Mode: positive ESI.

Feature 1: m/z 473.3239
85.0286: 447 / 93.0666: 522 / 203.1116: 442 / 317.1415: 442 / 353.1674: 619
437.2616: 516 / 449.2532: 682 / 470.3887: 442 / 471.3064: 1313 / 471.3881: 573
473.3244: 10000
Best ion formula, uncertain: C27H46NaO5+. A better scan would help confirm this. Retention 367 s.

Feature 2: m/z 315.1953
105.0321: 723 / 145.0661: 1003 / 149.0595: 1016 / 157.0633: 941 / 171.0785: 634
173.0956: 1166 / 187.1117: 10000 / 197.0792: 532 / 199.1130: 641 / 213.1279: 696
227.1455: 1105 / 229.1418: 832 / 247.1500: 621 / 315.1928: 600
[M+H]+ of C20H26O3; best candidate, uncertain: CC(C)c1ccc2c(c1)C(=O)CC1C(C)(C(=O)O)CCCC21C. Likely class: Prenol lipids. A better scan would help confirm this. Retention 375 s.
Structure candidates for C20H26O3 [M+H]+, most likely first: CC(C)c1ccc2c(c1)C(=O)CC1C(C)(C(=O)O)CCCC21C 0.62; CC(C)c1ccc2c(c1)C(=O)CC1C(C)(C)CCCC21C(=O)O 0.05; CC(C)c1ccc2c(c1)C(=O)CC1C(C)(OC=O)CCCC21C 0.05; CC(C)c1ccc2c(c1)CC(=O)C1C(C)(C(=O)O)CCCC21C 0.04; CC(C)c1ccc2c(c1)C(=O)CC1(C)C(C(=O)O)CCCC21C 0.04; none of these 0.20
Fragment ions: 149.0595 C9H9O2+; 173.0956 C12H13O+; 187.1117 C13H15O+; 213.1279 C15H17O+; 315.1928 precursor

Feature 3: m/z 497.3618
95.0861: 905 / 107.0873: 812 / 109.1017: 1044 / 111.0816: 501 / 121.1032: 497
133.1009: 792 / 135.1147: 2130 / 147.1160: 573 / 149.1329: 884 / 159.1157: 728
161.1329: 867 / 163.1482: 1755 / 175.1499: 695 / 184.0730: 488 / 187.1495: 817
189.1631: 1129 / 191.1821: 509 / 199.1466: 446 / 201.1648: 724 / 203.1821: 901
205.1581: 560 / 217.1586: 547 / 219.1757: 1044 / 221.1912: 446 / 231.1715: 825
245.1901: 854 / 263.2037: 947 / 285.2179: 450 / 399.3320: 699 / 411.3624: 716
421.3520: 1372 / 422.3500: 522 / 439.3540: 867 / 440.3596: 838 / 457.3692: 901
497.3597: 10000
Best ion formula, uncertain: C30H50NaO4+. Retention 385 s.
Fragment ions: 95.0861 C7H11+; 109.1017 C8H13+; 133.1009 C10H13+; 147.1160 C11H15+; 149.1329 C11H17+; 159.1157 C12H15+; 161.1329 C12H17+; 163.1482 C12H19+; 184.0730 C9H12O4+•; 189.1631 C14H21+; 205.1581 C14H21O+; 217.1586 C15H21O+; 231.1715 C14H24NaO+; 245.1901 C17H25O+; 285.2179 C18H30NaO+; 411.3624 C29H47O+ (CH3NaO3 lost); 422.3500 C28H47NaO+•; 439.3540 C28H48NaO2+ (C2H2O2 lost); 497.3597 precursor

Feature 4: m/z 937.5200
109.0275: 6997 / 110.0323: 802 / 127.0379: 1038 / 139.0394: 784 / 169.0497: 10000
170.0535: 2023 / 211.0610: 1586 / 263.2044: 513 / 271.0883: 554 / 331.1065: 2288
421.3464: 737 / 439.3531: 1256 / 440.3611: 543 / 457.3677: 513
Best ion formula, uncertain: C49H77O17+. A better scan would help confirm this. Retention 397 s.
Fragment ions: 109.0275 C6H5O2+; 127.0379 C6H7O3+; 139.0394 C7H7O3+; 169.0497 C8H9O4+; 421.3464 C30H45O+; 457.3677 C30H49O3+

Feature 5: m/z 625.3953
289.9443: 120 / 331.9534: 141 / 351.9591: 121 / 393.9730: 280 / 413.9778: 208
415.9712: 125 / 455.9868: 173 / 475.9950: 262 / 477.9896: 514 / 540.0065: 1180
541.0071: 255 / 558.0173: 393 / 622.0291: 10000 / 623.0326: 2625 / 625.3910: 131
Best ion formula, uncertain: C34H57O10+. The call may need more than this one scan. Some main peaks are unassigned, so the spectrum may be mixed. Retention 402 s.

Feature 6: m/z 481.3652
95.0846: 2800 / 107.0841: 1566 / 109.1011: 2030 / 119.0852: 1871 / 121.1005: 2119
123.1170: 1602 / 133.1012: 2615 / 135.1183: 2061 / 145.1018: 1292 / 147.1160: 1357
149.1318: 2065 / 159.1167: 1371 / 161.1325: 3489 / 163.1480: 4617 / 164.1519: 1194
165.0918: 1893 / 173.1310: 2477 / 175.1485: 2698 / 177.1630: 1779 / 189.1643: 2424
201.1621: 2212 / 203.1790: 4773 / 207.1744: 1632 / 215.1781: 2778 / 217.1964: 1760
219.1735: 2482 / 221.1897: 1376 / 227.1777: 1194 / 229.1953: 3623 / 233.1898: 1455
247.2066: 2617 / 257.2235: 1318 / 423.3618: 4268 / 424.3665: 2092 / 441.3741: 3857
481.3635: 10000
C30H50NaO3+; most likely C30H50O3 as [M+Na]+. No structure assigned. Retention 437 s.
Fragment ions: 95.0846 C7H11+; 109.1011 C8H13+; 119.0852 C9H11+; 121.1005 C9H13+; 123.1170 C9H15+; 133.1012 C10H13+; 145.1018 C11H13+; 147.1160 C11H15+; 149.1318 C11H17+; 159.1167 C12H15+; 161.1325 C12H17+; 163.1480 C12H19+; 165.0918 C10H13O2+; 175.1485 C13H19+; 177.1630 C13H21+; 189.1643 C14H21+; 203.1790 C15H23+; 207.1744 C14H23O+; 219.1735 C15H23O+; 221.1897 C15H25O+; 229.1953 C17H25+; 233.1898 C16H25O+; 423.3618 C30H47O+ (H3NaO2 lost); 481.3635 precursor

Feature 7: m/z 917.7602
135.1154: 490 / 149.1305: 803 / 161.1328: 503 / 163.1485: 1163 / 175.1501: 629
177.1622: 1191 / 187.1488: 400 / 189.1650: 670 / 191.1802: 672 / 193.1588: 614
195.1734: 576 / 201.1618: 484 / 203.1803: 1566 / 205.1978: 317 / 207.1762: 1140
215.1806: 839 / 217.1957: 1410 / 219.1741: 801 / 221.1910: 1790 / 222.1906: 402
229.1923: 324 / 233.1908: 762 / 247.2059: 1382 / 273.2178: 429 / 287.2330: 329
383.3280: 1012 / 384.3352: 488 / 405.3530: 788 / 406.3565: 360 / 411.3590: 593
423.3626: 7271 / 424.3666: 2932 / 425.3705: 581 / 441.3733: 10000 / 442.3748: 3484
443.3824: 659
Ion formula C60H101O6+; adduct and structure open. A better scan would help confirm this. Retention 438 s.
Fragment ions: 161.1328 C12H17+; 163.1485 C12H19+; 193.1588 C13H21O+; 195.1734 C13H23O+; 217.1957 C16H25+; 219.1741 C15H23O+; 247.2059 C17H27O+; 423.3626 C30H47O+; 441.3733 C30H49O2+

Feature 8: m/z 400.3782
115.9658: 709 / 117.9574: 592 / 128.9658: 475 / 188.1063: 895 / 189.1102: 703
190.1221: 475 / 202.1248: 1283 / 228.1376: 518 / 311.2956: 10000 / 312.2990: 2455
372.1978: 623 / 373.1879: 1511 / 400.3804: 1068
Best ion formula, uncertain: C24H50NO3+. Retention 453 s.

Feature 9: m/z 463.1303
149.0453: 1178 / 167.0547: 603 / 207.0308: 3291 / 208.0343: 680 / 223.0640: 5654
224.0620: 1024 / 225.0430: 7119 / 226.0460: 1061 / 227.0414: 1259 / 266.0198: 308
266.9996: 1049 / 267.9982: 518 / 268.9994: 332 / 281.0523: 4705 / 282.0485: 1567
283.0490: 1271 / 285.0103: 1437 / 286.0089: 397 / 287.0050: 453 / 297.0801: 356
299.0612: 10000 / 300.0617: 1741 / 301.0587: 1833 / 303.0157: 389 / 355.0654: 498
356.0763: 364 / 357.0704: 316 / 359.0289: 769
Formula: undetermined. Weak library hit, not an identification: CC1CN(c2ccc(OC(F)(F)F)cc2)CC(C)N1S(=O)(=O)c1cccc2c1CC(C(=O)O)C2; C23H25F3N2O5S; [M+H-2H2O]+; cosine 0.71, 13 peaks. Retention 465 s.

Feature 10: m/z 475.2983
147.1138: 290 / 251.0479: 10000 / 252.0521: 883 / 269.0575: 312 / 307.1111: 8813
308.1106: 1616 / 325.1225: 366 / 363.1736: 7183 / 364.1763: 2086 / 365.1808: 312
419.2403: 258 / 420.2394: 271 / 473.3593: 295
Ion formula C28H44O4P+; adduct and structure open. A better scan would help confirm this. Retention 492 s.

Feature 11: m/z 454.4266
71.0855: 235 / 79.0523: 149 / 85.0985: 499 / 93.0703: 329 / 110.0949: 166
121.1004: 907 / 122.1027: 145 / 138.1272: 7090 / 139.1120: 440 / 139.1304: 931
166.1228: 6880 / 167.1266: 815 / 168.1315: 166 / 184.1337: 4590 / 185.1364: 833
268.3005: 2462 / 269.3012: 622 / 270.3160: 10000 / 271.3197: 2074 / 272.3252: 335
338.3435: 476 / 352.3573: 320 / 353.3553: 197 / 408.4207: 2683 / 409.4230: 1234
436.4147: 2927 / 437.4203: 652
Tentatively 10-(octadecylamino)-10-oxodecanoic acid, CCCCCCCCCCCCCCCCCCNC(=O)CCCCCCCCC(=O)O or a related isomer (C28H55NO3, [M+H]+). Likely class: Fatty Acyls. Retention 550 s.
Structure candidates for C28H55NO3 [M+H]+, most likely first: 10-(octadecylamino)-10-oxodecanoic acid, CCCCCCCCCCCCCCCCCCNC(=O)CCCCCCCCC(=O)O 0.69; none of these 0.31
Fragment ions: 121.1004 C9H13+; 138.1272 C9H16N+; 139.1120 C9H15O+; 166.1228 C10H16NO+; 184.1337 C10H18NO2+; 268.3005 C18H38N+; 270.3160 C18H40N+; 408.4207 C27H54NO+ (CH2O2 lost); 436.4147 C28H54NO2+ (H2O lost)

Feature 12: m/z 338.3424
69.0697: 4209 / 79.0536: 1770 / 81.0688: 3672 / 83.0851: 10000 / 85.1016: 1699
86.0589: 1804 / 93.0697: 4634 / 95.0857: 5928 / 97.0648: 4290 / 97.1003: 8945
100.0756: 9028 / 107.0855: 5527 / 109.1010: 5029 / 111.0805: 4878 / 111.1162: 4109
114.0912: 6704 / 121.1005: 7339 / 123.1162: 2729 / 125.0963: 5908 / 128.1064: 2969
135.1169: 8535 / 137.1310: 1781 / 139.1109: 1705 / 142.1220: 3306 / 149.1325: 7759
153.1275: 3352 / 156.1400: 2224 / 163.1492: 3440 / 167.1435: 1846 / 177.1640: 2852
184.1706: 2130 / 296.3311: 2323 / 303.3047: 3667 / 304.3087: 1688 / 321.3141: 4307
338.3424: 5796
C22H44NO+; most likely C22H43NO as [M+H]+. No structure assigned. Likely class: Fatty Acyls. Retention 551 s.
Fragment ions: 69.0697 C5H9+; 79.0536 C6H7+; 81.0688 C6H9+; 83.0851 C6H11+; 85.1016 C6H13+; 93.0697 C7H9+; 95.0857 C7H11+; 97.0648 C6H9O+; 97.1003 C7H13+; 100.0756 C5H10NO+; 107.0855 C8H11+; 109.1010 C8H13+; 111.0805 C7H11O+; 111.1162 C8H15+; 114.0912 C6H12NO+; 121.1005 C9H13+; 123.1162 C9H15+; 125.0963 C8H13O+; 128.1064 C7H14NO+; 135.1169 C10H15+; 139.1109 C9H15O+; 142.1220 C8H16NO+; 149.1325 C11H17+; 153.1275 C10H17O+; 167.1435 C11H19O+; 177.1640 C13H21+; 296.3311 C20H42N+ (C2H2O lost); 303.3047 C22H39+ (H2O + NH3 lost); 321.3141 C22H41O+ (NH3 lost); 338.3424 precursor

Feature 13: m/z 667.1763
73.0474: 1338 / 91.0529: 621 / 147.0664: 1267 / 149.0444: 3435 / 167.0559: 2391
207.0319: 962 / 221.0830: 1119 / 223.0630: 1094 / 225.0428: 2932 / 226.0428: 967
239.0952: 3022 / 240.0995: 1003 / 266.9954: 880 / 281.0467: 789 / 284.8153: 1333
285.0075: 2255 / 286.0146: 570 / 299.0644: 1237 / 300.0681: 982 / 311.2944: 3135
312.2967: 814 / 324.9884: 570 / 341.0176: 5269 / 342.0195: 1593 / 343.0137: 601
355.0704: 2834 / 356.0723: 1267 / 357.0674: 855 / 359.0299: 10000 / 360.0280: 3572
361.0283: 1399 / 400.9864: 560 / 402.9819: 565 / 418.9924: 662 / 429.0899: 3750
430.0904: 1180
Reads as siloxane background ion. Retention 568 s.

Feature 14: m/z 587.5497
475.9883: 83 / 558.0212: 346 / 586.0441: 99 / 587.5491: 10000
Ion formula C36H72N2NaO2+; adduct and structure open. Another ion of the same compound would help confirm this. Retention 583 s.

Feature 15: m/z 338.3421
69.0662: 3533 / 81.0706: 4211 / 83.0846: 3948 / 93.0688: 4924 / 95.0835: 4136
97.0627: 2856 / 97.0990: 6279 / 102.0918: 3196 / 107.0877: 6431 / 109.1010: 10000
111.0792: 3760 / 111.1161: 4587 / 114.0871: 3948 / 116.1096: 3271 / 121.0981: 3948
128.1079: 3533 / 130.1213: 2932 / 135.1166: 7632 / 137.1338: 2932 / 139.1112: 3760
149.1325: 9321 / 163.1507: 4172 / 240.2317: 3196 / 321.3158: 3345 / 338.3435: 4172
C22H44NO+; most likely C22H43NO as [M+H]+. No structure assigned. A better scan would help confirm this. Retention 584 s.
Fragment ions: 81.0706 C6H9+; 83.0846 C6H11+; 93.0688 C7H9+; 102.0918 C5H12NO+; 109.1010 C8H13+; 111.1161 C8H15+; 135.1166 C10H15+; 139.1112 C9H15O+; 149.1325 C11H17+; 240.2317 C15H30NO+ (C7H14 lost); 321.3158 C22H41O+ (NH3 lost); 338.3435 precursor

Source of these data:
Sample origin: Acinonyx jubatus
Acquired on: maXis
Material: feces
Health: healthy
Treatment: Special Beef diet
Study: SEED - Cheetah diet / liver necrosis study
Tags: cheetah, liver, diet, food, fecal
Repository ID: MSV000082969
